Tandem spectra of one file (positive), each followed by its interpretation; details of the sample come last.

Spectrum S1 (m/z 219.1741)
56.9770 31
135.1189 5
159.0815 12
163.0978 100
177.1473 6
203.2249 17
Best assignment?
Ion formula probably C15H23O+. A better scan would help confirm this. Much of the strong signal is not assigned to this ion. Retention 12.7 min.

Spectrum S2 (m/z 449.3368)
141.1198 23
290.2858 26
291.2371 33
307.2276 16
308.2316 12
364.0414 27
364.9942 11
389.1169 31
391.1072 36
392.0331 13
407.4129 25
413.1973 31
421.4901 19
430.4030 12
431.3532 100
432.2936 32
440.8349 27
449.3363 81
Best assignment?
Ion formula probably C26H45N2O4+. A better scan would help confirm this. Much of the strong signal is not assigned to this ion. Retention 12.9 min.

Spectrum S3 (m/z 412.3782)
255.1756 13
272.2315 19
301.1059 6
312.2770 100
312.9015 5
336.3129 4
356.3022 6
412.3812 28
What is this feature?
Ion formula C25H50NO3+; adduct and structure open. A better scan would help confirm this. Much of the strong signal is not assigned to this ion. Retention 12.9 min.

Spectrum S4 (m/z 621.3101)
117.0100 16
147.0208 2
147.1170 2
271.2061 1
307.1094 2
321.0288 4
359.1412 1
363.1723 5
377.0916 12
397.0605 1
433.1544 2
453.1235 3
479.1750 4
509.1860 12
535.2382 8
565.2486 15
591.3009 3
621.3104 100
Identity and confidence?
Neutral losses: CH2O to 591.3009, C4H8 to 565.2486. Ion C33H51O7P2+, likely [M+H]+ of C33H50O7P2; structure open. A better scan would help confirm this. Retention 13.0 min.
Chance of each structure for C33H50O7P2 [M+H]+: CC(C)(C)c1ccc(OP2OCC3(CO2)COP(=O)(Oc2ccc(C(C)(C)C)cc2C(C)(C)C)OC3)c(C(C)(C)C)c1: 26% | CC(C)(C)c1ccc(OP2(=O)OCC3(CO2)COP(=O)(c2ccc(C(C)(C)C)cc2C(C)(C)C)OC3)c(C(C)(C)C)c1 (in silico): 3% | not listed: 71%

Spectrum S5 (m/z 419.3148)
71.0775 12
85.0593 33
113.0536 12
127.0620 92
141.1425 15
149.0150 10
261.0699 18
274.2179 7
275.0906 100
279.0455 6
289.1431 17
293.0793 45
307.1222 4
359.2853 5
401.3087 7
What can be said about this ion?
Ion formula probably C26H43O4+. A better scan would help confirm this. Much of the strong signal is not assigned to this ion. Retention 13.2 min.

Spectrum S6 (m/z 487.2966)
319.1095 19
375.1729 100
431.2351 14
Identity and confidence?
Neutral losses: C4H8 to 431.2351. Main product ions: 431.2351 C25H36O4P+, 375.1729 C21H28O4P+, 319.1095 C17H20O4P+. [M+H]+ of C29H43O4P; best candidate, uncertain: CC(C)(C)c1cc2c(c(C(C)(C)C)c1)OP(=O)(O)Oc1c(cc(C(C)(C)C)cc1C(C)(C)C)C2. Class: Organic phosphoric acids and derivatives. Retention 13.6 min.
Chance of each structure for C29H43O4P [M+H]+: CC(C)(C)c1cc2c(c(C(C)(C)C)c1)OP(=O)(O)Oc1c(cc(C(C)(C)C)cc1C(C)(C)C)C2: 54% | CC(C)(C)c1ccc2c(C(C)(C)C)c1Cc1c(C(C)(C)C)ccc(c1C(C)(C)C)OP(=O)(O)O2: 4% | COP1(=O)Oc2c(cc(C(C)(C)C)cc2C(C)(C)C)-c2cc(C(C)(C)C)cc(C(C)(C)C)c2O1: 4% | CC(C)(C)c1cc2c(c(C(C)(C)C)c1)Cc1c(cc(C(C)(C)C)cc1C(C)(C)C)OP(=O)(O)O2: 4% | not listed: 34%

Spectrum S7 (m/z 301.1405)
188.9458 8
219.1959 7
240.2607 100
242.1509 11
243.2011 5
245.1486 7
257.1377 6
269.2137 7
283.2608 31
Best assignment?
Ion formula C16H22NaO4+; adduct and structure open. Another ion of the same compound would help confirm this. Retention 13.7 min.

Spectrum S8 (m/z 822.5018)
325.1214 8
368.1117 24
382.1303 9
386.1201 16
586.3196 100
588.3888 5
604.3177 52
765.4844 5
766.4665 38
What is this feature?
Ion C48H69N3NaO7+, likely [M+Na]+ of C48H69N3O7; structure open. A better scan would help confirm this. Retention 13.8 min.
Chance of each structure for C48H69N3O7 [M+Na]+: CC(C)(C)c1cc(Cn2c(=O)n(Cc3cc(C(C)(C)C)c(O)c(C(C)(C)C)c3)c(=O)n(Cc3cc(C(C)(C)C)c(O)c(C(C)(C)CO)c3)c2=O)cc(C(C)(C)C)c1O (in silico): 5% | CC(C)(C)c1cc(Cn2c(=O)n(Cc3cc(C(C)(C)C)c(O)c(C(C)(C)C)c3)c(=O)n(C(O)c3cc(C(C)(C)C)c(O)c(C(C)(C)C)c3)c2=O)cc(C(C)(C)C)c1O (in silico): 3% | CC(C)(C)c1cc(Cn2c(=O)n(Cc3cc(C(C)(C)C)c(O)c(C(C)(C)C)c3)c(=O)n(Cc3cc(C(C)(C)C)c(O)c(C(C)(C)C)c3O)c2=O)cc(C(C)(C)C)c1O (in silico): 3% | not listed: 89%

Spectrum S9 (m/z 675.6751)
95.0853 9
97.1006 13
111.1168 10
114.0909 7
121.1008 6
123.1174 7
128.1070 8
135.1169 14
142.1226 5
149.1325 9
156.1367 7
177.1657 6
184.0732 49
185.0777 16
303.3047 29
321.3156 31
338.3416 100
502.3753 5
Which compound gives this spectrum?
The ion at 338.3416 would be the monomer if this is a proton-bound dimer. Fragments with one fitting formula: 135.1169 C10H15+, 111.1168 C8H15+, 97.1006 C7H13+. No formula scored well. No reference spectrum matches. Retention 13.9 min.

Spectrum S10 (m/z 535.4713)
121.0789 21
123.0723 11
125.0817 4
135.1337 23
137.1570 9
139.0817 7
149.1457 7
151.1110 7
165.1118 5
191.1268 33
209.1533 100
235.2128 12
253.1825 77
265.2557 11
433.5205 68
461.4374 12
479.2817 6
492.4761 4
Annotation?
Ion formula C34H63O4+; adduct and structure open. A better scan would help confirm this. Retention 13.9 min.

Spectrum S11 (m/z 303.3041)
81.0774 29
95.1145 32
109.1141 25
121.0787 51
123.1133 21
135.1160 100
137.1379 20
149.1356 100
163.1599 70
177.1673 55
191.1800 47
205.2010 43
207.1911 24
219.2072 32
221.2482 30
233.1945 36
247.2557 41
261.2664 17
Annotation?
Ion formula C22H39+; adduct and structure open. A better scan would help confirm this. Much of the strong signal is not assigned to this ion. Retention 13.9 min.

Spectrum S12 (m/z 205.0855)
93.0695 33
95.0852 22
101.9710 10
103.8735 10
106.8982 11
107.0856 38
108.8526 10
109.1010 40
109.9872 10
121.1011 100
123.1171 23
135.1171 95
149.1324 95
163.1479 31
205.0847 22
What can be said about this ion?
Fragment formulas: 121.1011 C9H13+, 107.0856 C8H11+, 93.0695 C7H9+. Ion formula C12H13O3+; adduct and structure open. Retention 14.0 min.

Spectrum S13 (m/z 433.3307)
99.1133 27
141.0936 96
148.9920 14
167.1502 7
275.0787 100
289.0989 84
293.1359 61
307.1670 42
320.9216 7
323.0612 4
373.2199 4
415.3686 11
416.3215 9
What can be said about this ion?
Ion formula probably C27H45O4+. A better scan would help confirm this. Much of the strong signal is not assigned to this ion. Retention 14.1 min.

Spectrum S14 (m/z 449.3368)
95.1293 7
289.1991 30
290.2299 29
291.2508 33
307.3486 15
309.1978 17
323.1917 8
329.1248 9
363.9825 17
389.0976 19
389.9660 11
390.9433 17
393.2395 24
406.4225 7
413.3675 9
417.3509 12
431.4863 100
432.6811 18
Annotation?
Ion formula probably C26H45N2O4+. A better scan would help confirm this. Much of the strong signal is not assigned to this ion. Retention 14.1 min.

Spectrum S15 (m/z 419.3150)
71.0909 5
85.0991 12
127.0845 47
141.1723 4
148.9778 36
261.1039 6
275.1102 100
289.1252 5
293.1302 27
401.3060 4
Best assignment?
Ion formula probably C26H43O4+. A better scan would help confirm this. Much of the strong signal is not assigned to this ion. Retention 14.3 min.

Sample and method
Mass spectrometer: LTQ Velos ETD
Method: LC-MS/MS lipidomics, positive mode
Run type: pooled QC
Data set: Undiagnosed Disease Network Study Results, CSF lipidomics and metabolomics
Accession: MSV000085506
